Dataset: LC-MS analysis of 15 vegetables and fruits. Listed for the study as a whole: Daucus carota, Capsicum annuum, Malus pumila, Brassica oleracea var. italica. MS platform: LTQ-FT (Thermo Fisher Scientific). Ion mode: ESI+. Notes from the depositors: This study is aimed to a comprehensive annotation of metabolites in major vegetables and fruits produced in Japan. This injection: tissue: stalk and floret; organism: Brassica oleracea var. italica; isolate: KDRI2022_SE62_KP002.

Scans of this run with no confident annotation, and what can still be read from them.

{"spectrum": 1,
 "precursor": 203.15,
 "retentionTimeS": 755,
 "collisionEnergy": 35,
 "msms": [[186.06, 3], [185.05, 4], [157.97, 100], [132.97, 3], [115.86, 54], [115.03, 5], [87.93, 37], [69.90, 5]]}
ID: Ion formula probably C8H19N4O2+. This spectrum alone may not be enough to confirm it.

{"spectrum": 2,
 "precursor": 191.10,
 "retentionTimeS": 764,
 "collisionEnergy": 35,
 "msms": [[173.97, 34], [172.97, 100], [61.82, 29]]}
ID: Ion formula probably C7H15N2O4+. This spectrum alone may not be enough to confirm it.

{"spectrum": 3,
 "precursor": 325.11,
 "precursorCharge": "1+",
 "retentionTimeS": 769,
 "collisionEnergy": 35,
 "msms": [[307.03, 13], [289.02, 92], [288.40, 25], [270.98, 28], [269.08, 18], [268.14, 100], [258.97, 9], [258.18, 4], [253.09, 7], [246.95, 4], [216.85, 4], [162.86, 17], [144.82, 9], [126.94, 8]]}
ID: Ion formula probably C12H21O10+. This spectrum alone may not be enough to confirm it.
